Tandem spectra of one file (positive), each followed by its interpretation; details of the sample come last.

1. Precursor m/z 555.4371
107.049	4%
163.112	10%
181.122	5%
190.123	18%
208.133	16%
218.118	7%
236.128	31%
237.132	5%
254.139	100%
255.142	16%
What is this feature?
Tentative composition C31H59N2O6+. Eluted at 5.9 min.
Assigned peaks: m/z 254.139 C13H20NO4+; m/z 236.128 C13H18NO3+; m/z 218.118 C13H16NO2+; m/z 208.133 C12H18NO2+; m/z 190.123 C12H16NO+; m/z 181.122 C11H17O2+; m/z 163.112 C11H15O+; m/z 107.049 C7H7O+

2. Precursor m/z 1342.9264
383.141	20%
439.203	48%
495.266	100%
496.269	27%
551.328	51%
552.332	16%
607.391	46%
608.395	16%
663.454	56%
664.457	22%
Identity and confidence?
Tentative composition C84H130NO8P2+. Another ion of the same compound would help confirm this. Eluted at 5.9 min.

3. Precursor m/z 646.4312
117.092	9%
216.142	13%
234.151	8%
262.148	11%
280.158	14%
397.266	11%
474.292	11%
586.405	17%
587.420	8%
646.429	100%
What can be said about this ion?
Likely formula C35H61NO8 ([M+Na]+, ion C35H61NNaO8+). This scan alone may not settle the call. Eluted at 5.9 min.
Assigned peaks: m/z 646.429 C35H61NNaO8+ (precursor); m/z 586.405 C33H57NNaO6+ loss of C2H4O2; m/z 117.092 C6H13O2+

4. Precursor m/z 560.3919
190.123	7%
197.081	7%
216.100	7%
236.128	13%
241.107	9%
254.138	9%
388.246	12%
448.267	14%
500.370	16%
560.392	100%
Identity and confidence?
Likely formula C31H55NO6 ([M+Na]+, ion C31H55NNaO6+). This scan alone may not settle the call. Eluted at 5.9 min.
Assigned peaks: m/z 560.392 C31H55NNaO6+ (precursor); m/z 500.370 C29H51NNaO4+ loss of C2H4O2; m/z 448.267 C23H39NNaO6+ loss of C8H16; m/z 388.246 C21H35NNaO4+ loss of C10H20O2; m/z 241.107 C12H17O5+; m/z 236.128 C13H18NO3+; m/z 197.081 C10H13O4+; m/z 190.123 C12H16NO+

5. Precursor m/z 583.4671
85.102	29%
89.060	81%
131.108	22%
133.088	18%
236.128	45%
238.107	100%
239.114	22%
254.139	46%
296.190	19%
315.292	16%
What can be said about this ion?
No formula scored well. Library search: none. Eluted at 5.9 min.

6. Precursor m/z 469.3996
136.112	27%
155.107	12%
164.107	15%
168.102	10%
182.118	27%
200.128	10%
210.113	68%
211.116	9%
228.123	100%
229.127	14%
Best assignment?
Formula candidates: C27H53N2O4+ 0.25. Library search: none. Eluted at 6.0 min.

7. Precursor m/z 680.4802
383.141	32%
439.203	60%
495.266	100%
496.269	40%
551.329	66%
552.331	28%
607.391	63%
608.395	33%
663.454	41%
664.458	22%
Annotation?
[M+NH4]+ of C42H63O4P, probably Tris(2,4-di-tert-butylphenyl)phosphate, CC(C)(C)c1ccc(OP(=O)(Oc2ccc(C(C)(C)C)cc2C(C)(C)C)Oc2ccc(C(C)(C)C)cc2C(C)(C)C)c(C(C)(C)C)c1. Likely class: Organic phosphoric acids and derivatives. Eluted at 6.0 min.
Assigned peaks: m/z 663.454 C42H64O4P+ loss of NH3; m/z 607.391 C38H56O4P+ loss of C4H11N; m/z 551.329 C34H48O4P+ loss of C8H19N; m/z 495.266 C30H40O4P+ loss of C12H27N; m/z 439.203 C26H32O4P+; m/z 383.141 C22H24O4P+
Possible structures for C42H63O4P [M+NH4]+ (probability): 0.84 Tris(2,4-di-tert-butylphenyl)phosphate, CC(C)(C)c1ccc(OP(=O)(Oc2ccc(C(C)(C)C)cc2C(C)(C)C)Oc2ccc(C(C)(C)C)cc2C(C)(C)C)c(C(C)(C)C)c1; 0.16 not listed

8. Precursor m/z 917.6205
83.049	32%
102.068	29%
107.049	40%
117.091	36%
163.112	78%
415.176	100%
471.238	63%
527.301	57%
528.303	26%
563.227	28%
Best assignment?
Tentative composition C56H85O10+. This scan alone may not settle the call. Eluted at 6.0 min.
Assigned peaks: m/z 563.227 C32H35O9+; m/z 527.301 C31H43O7+; m/z 471.238 C27H35O7+; m/z 415.176 C23H27O7+; m/z 163.112 C11H15O+; m/z 117.091 C6H13O2+; m/z 107.049 C7H7O+; m/z 83.049 C5H7O+
Possible structures for C56H84O10 [M+H]+ (probability): 0.20 CC(C)(C)c1cc(CCC(=O)OCC(CO)(COC(=O)CCc2cc(C(C)(C)C)c(O)c(C(C)(C)C)c2)COC(=O)CCc2cc(C(C)(C)C)c(O)c(C(C)(C)C)c2)cc(C(C)(C)C)c1O; 0.80 not listed

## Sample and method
Organism: Zea mays with Bacillus subtilis
Instrument: Q-Exactive
Preparation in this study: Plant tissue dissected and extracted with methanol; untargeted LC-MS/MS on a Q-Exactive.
Material: corn plant tissue
Treatment: Bacillus subtilis inoculation
Extract: methanol
Dataset: Corn-Bacillus Interaction V
MassIVE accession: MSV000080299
